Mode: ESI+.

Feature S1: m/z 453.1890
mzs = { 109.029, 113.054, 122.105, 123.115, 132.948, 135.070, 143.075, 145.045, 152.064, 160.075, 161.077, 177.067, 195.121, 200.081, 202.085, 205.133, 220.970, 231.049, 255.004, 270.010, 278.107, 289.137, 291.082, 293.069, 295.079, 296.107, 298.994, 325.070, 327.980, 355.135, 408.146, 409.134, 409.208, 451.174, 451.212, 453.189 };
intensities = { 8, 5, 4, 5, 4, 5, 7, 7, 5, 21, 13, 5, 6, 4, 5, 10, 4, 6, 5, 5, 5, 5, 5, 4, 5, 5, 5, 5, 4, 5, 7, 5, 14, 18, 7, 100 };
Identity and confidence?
The ion is C21H29N2O9+. This scan alone may not settle the call. RT = 1.3 min

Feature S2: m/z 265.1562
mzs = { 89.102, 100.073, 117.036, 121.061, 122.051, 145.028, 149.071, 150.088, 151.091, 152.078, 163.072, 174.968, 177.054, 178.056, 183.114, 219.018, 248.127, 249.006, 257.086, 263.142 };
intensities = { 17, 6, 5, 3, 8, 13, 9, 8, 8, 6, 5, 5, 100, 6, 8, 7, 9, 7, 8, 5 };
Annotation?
Likely Feruloylputrescine, COc1cc(C=CC(=O)NCCCCN)ccc1O or a close isomer (C14H20N2O3, [M+H]+). This scan alone may not settle the call. RT = 1.3 min.
Possible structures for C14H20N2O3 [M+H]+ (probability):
- Feruloylputrescine, COc1cc(C=CC(=O)NCCCCN)ccc1O, p=38%
- COc1ccc(C=CC(=O)NCCCCN)cc1O, p=17%
- other, p=45%
Peak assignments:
- 248.127: C14H18NO3+ (loss of NH3)
- 177.054: C10H9O3+ (loss of C4H12N2)
- 149.071: C8H9N2O+ (loss of C6H12O2)
- 145.028: C9H5O2+ (loss of C5H16N2O)

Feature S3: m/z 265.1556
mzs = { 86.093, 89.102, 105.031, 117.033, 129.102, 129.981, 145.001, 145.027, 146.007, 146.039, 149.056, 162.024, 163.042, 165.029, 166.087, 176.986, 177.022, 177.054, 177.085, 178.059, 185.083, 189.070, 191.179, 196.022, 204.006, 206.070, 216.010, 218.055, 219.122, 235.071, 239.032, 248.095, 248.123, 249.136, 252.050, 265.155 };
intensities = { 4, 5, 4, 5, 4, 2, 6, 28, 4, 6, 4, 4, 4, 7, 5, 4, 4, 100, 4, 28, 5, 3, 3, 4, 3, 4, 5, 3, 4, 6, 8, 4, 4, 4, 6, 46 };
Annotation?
Likely Feruloylputrescine, COc1cc(C=CC(=O)NCCCCN)ccc1O or a close isomer (C14H20N2O3, [M+H]+). RT = 1.3 min.
Possible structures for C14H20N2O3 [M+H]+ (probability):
- Feruloylputrescine, COc1cc(C=CC(=O)NCCCCN)ccc1O, p=43%
- COc1ccc(C=CC(=O)NCCCCN)cc1O, p=19%
- other, p=38%
Peak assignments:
- 265.155: C14H21N2O3+ precursor
- 177.054: C10H9O3+ (loss of C4H12N2)
- 166.087: C9H12NO2+ (loss of C5H9NO)
- 165.029: C7H5N2O3+ (loss of C7H16)
- 145.027: C9H5O2+ (loss of C5H16N2O)
- 117.033: C8H5O+ (loss of C6H16N2O2)

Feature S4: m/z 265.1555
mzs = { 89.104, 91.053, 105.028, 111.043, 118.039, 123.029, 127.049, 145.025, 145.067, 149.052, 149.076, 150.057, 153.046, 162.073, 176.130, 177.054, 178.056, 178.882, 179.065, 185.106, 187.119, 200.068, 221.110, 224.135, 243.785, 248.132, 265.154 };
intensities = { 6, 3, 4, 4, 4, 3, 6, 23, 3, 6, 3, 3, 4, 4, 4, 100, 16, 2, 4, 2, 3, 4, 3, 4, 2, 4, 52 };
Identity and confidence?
[M+H]+ of C14H20N2O3; a weak lead is Feruloylputrescine, COc1cc(C=CC(=O)NCCCCN)ccc1O or something close to it. This scan alone may not settle the call. RT = 1.4 min.
Possible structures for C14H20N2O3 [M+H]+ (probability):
- Feruloylputrescine, COc1cc(C=CC(=O)NCCCCN)ccc1O, p=34%
- COc1ccc(C=CC(=O)NCCCCN)cc1O, p=5%
- other, p=61%
Peak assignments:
- 265.154: C14H21N2O3+ precursor
- 177.054: C10H9O3+ (loss of C4H12N2)
- 127.049: C5H7N2O2+ (loss of C9H14O)

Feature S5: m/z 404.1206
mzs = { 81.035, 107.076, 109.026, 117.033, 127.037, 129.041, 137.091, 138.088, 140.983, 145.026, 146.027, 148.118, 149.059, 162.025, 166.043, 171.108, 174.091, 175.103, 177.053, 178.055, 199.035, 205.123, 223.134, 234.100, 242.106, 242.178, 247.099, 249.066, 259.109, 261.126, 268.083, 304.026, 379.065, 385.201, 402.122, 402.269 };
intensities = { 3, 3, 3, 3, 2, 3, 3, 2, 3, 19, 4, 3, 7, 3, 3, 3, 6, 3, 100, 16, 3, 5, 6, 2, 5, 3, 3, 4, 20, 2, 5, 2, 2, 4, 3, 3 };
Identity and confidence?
Likely O-Feruloylgalactaric acid, COc1cc(C=CC(=O)OC(C(=O)O)C(O)C(O)C(O)C(=O)O)ccc1O (C16H18O11, [M+NH4]+). RT = 1.4 min.
Possible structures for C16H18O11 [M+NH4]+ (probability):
- O-Feruloylgalactaric acid, COc1cc(C=CC(=O)OC(C(=O)O)C(O)C(O)C(O)C(=O)O)ccc1O, p=77%
- other, p=23%
Peak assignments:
- 268.083: C12H14NO6+ (loss of C4H8O5)
- 223.134: C13H19O3+ (loss of C3H3NO8)
- 205.123: C13H17O2+ (loss of C3H5NO9)
- 177.053: C10H9O3+ feruloyl acylium
- 174.091: C11H12NO+
- 149.059: C9H9O2+ (*C=Cc1ccc(O)c(OC)c1)
- 145.026: C9H5O2+

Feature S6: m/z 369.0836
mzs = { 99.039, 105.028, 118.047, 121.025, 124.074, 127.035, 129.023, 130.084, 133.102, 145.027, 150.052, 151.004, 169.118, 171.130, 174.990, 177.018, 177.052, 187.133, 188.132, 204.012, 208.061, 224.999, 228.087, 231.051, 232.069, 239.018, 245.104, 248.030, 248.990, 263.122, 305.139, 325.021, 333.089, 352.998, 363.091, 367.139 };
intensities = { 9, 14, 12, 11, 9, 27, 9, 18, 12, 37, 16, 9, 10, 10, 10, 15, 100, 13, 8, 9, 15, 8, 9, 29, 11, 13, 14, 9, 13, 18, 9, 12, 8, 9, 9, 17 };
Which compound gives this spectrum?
Ion formula probably C16H17O10+. This scan alone may not settle the call. Some main peaks are unassigned, so the spectrum may be mixed. RT = 1.4 min

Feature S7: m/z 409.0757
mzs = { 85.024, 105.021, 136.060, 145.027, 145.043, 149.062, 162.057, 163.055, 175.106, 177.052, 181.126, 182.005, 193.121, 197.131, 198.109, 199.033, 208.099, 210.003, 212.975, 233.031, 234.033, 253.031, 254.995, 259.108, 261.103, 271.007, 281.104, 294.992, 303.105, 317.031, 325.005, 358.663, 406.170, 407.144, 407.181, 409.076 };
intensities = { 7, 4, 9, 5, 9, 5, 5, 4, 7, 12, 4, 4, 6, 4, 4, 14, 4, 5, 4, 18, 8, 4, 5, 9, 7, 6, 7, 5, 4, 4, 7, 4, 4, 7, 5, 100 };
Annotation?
The ion is C16H18NaO11+. This scan alone may not settle the call. RT = 1.4 min

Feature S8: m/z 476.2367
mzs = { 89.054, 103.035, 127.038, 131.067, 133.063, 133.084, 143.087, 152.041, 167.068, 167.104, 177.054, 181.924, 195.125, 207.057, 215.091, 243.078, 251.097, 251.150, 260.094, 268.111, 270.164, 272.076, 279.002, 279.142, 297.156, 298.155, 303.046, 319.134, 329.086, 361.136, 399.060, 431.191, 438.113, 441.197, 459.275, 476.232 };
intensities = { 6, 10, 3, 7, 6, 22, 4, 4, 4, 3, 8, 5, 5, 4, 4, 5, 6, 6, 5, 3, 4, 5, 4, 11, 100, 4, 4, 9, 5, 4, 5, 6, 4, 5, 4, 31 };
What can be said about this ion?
Ion formula probably C18H38NO13+. This scan alone may not settle the call. RT = 1.4 min.
Peak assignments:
- 476.232: C18H38NO13+ precursor
- 441.197: C18H33O12+ (loss of H2O + NH3)
- 279.142: C12H23O7+ (loss of C6H15NO6)
- 243.078: C18H11O+
- 177.054: C10H9O3+
- 133.084: C6H13O3+
- 133.063: C9H9O+

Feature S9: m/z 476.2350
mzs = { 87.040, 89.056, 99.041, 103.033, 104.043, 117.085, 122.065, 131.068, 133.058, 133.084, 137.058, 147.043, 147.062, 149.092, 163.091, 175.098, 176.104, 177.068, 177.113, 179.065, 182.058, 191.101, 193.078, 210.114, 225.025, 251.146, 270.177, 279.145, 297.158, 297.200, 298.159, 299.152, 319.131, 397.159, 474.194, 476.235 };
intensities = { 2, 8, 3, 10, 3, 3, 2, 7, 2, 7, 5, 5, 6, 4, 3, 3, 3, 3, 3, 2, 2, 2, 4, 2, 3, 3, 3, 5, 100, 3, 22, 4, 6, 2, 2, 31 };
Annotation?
Ion formula probably C18H38NO13+. RT = 1.5 min.
Peak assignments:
- 476.235: C18H38NO13+ precursor
- 147.043: C9H7O2+
- 137.058: C8H9O2+
- 133.084: C6H13O3+

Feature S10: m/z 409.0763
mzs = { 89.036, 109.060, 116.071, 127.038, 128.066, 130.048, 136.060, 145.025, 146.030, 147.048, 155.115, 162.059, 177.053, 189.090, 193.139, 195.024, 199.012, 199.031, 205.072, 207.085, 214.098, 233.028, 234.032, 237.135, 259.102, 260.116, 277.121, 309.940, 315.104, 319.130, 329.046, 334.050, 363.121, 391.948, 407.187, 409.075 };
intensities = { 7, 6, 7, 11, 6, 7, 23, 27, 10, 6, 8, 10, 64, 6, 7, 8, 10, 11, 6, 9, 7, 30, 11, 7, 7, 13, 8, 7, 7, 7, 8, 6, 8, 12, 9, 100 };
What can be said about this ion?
Likely O-Feruloylgalactaric acid, COc1cc(C=CC(=O)OC(C(=O)O)C(O)C(O)C(O)C(=O)O)ccc1O (C16H18O11, [M+Na]+). This scan alone may not settle the call. RT = 1.5 min.
Possible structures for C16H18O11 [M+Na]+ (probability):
- O-Feruloylgalactaric acid, COc1cc(C=CC(=O)OC(C(=O)O)C(O)C(O)C(O)C(=O)O)ccc1O, p=80%
- other, p=20%
Peak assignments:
- 409.075: C16H18NaO11+ precursor
- 329.046: C11H14NaO10+ (loss of C5H4O)
- 207.085: C8H15O6+
- 195.024: C7H8NaO5+
- 189.090: C12H13O2+
- 145.025: C7H6NaO2+
- 127.038: C6H7O3+

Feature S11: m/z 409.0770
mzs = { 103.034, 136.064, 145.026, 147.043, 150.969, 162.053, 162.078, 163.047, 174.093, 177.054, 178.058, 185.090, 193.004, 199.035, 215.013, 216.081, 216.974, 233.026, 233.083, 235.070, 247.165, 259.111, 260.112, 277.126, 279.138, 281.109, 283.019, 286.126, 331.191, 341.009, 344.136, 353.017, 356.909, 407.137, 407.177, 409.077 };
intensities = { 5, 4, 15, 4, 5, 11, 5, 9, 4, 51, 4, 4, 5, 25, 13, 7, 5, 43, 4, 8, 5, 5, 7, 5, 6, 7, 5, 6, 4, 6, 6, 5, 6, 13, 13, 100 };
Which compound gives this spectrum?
Likely formula C16H18O11 ([M+Na]+, ion C16H18NaO11+). This scan alone may not settle the call. RT = 1.5 min.
Possible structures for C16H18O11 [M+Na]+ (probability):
- O-Feruloylgalactaric acid, COc1cc(C=CC(=O)OC(C(=O)O)C(O)C(O)C(O)C(=O)O)ccc1O, p=15%
- other, p=85%
Peak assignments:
- 409.077: C16H18NaO11+ precursor
- 341.009: C11H10NaO11+ (loss of C5H8)
- 235.070: C14H12NaO2+ (loss of C2H6O9)
- 233.026: C6H10NaO8+ (loss of C10H8O3)
- 199.035: C10H8NaO3+
- 177.054: C10H9O3+
- 147.043: C9H7O2+
- 145.026: C7H6NaO2+

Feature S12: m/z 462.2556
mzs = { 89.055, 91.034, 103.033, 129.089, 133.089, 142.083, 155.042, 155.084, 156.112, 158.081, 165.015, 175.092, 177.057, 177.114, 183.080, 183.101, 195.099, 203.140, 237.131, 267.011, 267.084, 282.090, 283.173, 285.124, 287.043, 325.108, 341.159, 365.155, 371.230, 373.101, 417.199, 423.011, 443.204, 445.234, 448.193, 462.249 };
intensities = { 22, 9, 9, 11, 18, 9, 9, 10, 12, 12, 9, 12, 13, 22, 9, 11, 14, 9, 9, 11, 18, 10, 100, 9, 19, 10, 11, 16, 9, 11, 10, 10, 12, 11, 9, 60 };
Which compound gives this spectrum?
The ion is C18H40NO12+. This scan alone may not settle the call. RT = 1.5 min.
Peak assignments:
- 462.249: C18H40NO12+ precursor
- 417.199: C16H33O12+ (loss of C2H7N)
- 371.230: C16H35O9+ (loss of C2H5NO3)
- 283.173: C12H27O7+ (loss of C6H13NO5)
- 237.131: C10H21O6+
- 203.140: C14H19O+
- 195.099: C11H15O3+
- 183.101: C10H15O3+
- 183.080: C13H11O+
- 158.081: C7H12NO3+
- 155.084: C12H11+
- 129.089: C7H13O2+

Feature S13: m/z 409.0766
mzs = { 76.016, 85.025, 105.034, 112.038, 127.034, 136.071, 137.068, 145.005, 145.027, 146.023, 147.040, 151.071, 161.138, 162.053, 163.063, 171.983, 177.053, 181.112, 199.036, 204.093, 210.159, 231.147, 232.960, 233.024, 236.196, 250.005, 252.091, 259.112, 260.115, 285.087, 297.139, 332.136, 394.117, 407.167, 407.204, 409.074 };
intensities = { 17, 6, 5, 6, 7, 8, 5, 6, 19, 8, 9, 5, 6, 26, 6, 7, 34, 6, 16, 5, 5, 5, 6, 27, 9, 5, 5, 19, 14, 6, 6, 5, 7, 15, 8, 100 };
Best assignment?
Ion formula probably C16H18NaO11+. This scan alone may not settle the call. RT = 1.5 min.
Possible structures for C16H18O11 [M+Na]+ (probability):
- O-Feruloylgalactaric acid, COc1cc(C=CC(=O)OC(C(=O)O)C(O)C(O)C(O)C(=O)O)ccc1O, p=14%
- other, p=86%
Peak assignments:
- 409.074: C16H18NaO11+ precursor
- 199.036: C10H8NaO3+
- 177.053: C10H9O3+
- 147.040: C7H8NaO2+
- 105.034: C7H5O+
- 85.025: C2H6NaO2+

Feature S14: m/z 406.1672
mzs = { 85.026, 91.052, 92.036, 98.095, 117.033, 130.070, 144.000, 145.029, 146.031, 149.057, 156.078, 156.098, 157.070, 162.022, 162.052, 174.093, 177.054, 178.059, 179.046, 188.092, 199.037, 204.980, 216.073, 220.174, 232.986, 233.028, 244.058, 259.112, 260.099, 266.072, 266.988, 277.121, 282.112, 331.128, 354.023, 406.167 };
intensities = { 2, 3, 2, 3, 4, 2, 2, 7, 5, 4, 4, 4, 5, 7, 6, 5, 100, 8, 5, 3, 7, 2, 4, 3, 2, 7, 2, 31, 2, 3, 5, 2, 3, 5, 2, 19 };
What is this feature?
The ion is C24H24NO5+. This scan alone may not settle the call. RT = 1.5 min.
Peak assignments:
- 406.167: C24H24NO5+ precursor
- 259.112: C19H15O+ (loss of C5H9NO4)
- 199.037: C12H7O3+
- 177.054: C10H9O3+
- 145.029: C9H5O2+
- 117.033: C8H5O+

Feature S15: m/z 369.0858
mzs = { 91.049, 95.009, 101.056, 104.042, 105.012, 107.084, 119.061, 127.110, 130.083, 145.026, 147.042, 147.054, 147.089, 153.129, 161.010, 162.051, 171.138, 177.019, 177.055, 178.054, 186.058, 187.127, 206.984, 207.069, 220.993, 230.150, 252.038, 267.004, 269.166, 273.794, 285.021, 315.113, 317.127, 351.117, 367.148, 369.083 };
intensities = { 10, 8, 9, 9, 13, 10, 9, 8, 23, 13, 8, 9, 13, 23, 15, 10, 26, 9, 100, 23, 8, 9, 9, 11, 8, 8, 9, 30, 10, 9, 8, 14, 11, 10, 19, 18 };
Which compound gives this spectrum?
Formula candidates: C14H17N4O6S+ 0.15. RT = 1.5 min

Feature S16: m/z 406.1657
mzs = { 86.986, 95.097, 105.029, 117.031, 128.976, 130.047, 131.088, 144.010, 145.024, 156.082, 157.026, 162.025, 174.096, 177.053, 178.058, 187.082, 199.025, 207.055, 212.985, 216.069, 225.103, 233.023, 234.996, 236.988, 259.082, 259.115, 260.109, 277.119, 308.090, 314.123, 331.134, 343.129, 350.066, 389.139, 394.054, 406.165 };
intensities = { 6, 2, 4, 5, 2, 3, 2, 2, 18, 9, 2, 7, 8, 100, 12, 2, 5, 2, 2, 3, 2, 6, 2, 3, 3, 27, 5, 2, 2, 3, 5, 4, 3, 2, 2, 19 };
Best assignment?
The ion is C24H24NO5+. This scan alone may not settle the call. RT = 1.5 min.
Peak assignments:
- 406.165: C24H24NO5+ precursor
- 343.129: C23H19O3+ (loss of CH5NO2)
- 331.134: C22H19O3+ (loss of C2H5NO2)
- 177.053: C10H9O3+

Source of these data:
Organism: Citrus sinensis
MS platform: maXis 4G
Sample: material: leaf; extract: ethanol (100%)
Dataset: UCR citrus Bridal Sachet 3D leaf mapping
